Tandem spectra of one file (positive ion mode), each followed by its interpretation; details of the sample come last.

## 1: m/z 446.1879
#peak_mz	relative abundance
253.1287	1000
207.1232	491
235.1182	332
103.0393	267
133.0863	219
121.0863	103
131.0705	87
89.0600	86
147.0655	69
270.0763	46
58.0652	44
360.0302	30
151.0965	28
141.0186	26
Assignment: Tentative formulas, best first: C16H32NO13+ (score 0.62, explains 87%). The first would be C16H28O13 as [M+NH4]+. Assuming C16H32NO13+: fragment formulas: 253.1287 C10H21O7+, 235.1182 C10H19O6+, 207.1232 C9H19O5+, 147.0655 C6H11O4+, 133.0863 C6H13O3+, 131.0705 C6H11O3+, 121.0863 C5H13O3+, 103.0393 C4H7O3+, 89.0600 C4H9O2+. CE 25.

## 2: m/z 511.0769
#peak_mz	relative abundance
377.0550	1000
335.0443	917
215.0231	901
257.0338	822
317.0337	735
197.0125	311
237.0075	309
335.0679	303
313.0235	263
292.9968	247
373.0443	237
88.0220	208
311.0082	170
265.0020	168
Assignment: Neutral losses: C6H8O6 to 335.0443. CE 25.

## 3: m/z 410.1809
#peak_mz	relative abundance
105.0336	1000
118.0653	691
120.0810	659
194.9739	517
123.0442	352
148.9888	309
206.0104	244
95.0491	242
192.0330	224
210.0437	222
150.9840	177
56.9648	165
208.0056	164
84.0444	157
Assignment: Best ion formula, uncertain: C20H28NO8+. Estimated probability 0.57. CE 60.
Possible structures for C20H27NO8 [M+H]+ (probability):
0.10 CC(=O)OC1(C)C(=O)OCC2=CCN3CCC(OC(=O)C(C)C1(C)OC(C)=O)C23
0.90 something else
Peaks:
m/z 84.0444 C4H6NO+
m/z 95.0491 C6H7O+
m/z 105.0336 C7H5O+
m/z 118.0653 C8H8N+
m/z 120.0810 C8H10N+
m/z 123.0442 C7H7O2+

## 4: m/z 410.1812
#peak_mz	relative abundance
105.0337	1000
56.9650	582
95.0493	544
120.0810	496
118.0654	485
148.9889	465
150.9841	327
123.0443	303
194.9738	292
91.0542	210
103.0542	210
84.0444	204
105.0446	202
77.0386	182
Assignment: Best ion formula, uncertain: C20H28NO8+. Estimated probability 0.81. CE 80.
Peaks:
m/z 77.0386 C6H5+
m/z 84.0444 C4H6NO+
m/z 91.0542 C7H7+
m/z 95.0493 C6H7O+
m/z 103.0542 C8H7+
m/z 105.0337 C7H5O+
m/z 118.0654 C8H8N+
m/z 120.0810 C8H10N+
m/z 123.0443 C7H7O2+

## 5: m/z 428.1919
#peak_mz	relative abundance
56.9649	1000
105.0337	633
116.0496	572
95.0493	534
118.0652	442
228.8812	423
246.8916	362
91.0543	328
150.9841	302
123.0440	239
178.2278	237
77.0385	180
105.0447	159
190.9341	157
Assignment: Best ion formula, uncertain: C20H30NO9+. A better scan would help confirm this. Estimated probability 0.79. CE 80.
Peaks:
m/z 77.0385 C6H5+
m/z 91.0543 C7H7+
m/z 95.0493 C6H7O+
m/z 105.0337 C7H5O+
m/z 116.0496 C8H6N+
m/z 118.0652 C8H8N+
m/z 123.0440 C7H7O2+

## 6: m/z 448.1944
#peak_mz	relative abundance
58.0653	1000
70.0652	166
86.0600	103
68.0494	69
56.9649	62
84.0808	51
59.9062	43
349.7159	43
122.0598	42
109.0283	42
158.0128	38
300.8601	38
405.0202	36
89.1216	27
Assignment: Composition C21H31NNaO8+; not identified further. A better scan would help confirm this. Estimated probability 0.92. CE 80.
Possible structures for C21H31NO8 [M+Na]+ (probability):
0.28 O-Desmethyltramadol glucuronide, CN(C)CC1CCCCC1(O)c1cccc(OC2OC(C(=O)O)C(O)C(O)C2O)c1
0.72 something else
Peaks:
m/z 58.0653 C3H8N+
m/z 68.0494 C4H6N+
m/z 70.0652 C4H8N+
m/z 84.0808 C5H10N+
m/z 86.0600 C4H8NO+
m/z 109.0283 C6H5O2+
m/z 122.0598 C7H8NO+

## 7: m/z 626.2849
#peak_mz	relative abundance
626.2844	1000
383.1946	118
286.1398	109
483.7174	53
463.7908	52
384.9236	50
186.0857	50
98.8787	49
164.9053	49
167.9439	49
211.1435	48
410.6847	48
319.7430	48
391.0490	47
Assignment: Best ion formula, uncertain: C32H44N5O4S2+. A better scan would help confirm this. CE 15.

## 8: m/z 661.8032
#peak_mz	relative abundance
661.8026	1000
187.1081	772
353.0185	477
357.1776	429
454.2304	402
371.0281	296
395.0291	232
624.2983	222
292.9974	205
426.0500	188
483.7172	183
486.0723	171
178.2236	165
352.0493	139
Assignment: Not annotated. CE 20.

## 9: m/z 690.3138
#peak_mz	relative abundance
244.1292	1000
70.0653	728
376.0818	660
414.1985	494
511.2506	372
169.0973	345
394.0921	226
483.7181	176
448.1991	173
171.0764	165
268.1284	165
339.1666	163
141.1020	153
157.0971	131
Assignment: Small ions: 171.0764 C7H11N2O3+, 169.0973 C8H13N2O2+, 157.0971 C7H13N2O2+, 141.1020 C7H13N2O+, 70.0653 C4H8N+. CE 30.

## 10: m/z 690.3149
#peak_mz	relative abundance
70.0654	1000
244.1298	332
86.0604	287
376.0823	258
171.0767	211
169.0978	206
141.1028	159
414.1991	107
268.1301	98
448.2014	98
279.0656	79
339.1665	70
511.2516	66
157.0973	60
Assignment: Small ions: 171.0767 C7H11N2O3+, 169.0978 C8H13N2O2+, 157.0973 C7H13N2O2+, 141.1028 C7H13N2O+, 86.0604 C4H8NO+, 70.0654 C4H8N+. CE 40.

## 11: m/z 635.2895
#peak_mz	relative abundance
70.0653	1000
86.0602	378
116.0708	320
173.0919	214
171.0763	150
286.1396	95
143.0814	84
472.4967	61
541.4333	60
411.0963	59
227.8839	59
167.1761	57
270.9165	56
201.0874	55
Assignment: Small ions: 173.0919 C7H13N2O3+, 171.0763 C7H11N2O3+, 143.0814 C6H11N2O2+, 116.0708 C5H10NO2+, 86.0602 C4H8NO+, 70.0653 C4H8N+. CE 50.

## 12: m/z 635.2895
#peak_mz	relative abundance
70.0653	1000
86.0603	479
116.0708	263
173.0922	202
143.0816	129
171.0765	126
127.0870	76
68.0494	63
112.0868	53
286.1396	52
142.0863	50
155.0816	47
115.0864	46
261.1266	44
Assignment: Small ions: 173.0922 C7H13N2O3+, 171.0765 C7H11N2O3+, 143.0816 C6H11N2O2+, 127.0870 C6H11N2O+, 116.0708 C5H10NO2+, 112.0868 C5H10N3+, 86.0603 C4H8NO+, 70.0653 C4H8N+, 68.0494 C4H6N+. CE 60.

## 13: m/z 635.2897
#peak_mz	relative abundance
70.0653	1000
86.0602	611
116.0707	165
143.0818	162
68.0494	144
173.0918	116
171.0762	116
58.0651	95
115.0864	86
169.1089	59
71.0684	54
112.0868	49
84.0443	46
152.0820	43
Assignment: Small ions: 171.0762 C7H11N2O3+, 169.1089 C7H13N4O+, 143.0818 C6H11N2O2+, 116.0707 C5H10NO2+, 115.0864 C5H11N2O+, 86.0602 C4H8NO+, 70.0653 C4H8N+, 68.0494 C4H6N+, 58.0651 C3H8N+. CE 80.

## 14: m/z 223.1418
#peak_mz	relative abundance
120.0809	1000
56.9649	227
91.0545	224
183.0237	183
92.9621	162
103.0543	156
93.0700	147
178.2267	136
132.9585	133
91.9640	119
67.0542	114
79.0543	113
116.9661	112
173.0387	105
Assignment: Small ions: 67.0542 C5H7+. CE 50.

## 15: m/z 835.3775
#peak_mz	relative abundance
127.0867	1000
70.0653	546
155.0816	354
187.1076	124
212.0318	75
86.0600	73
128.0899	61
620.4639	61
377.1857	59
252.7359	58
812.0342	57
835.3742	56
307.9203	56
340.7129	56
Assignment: Small ions: 155.0816 C7H11N2O2+, 127.0867 C6H11N2O+, 86.0600 C4H8NO+, 70.0653 C4H8N+. CE 30.

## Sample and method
Species named by the depositors: Homo sapiens
Title: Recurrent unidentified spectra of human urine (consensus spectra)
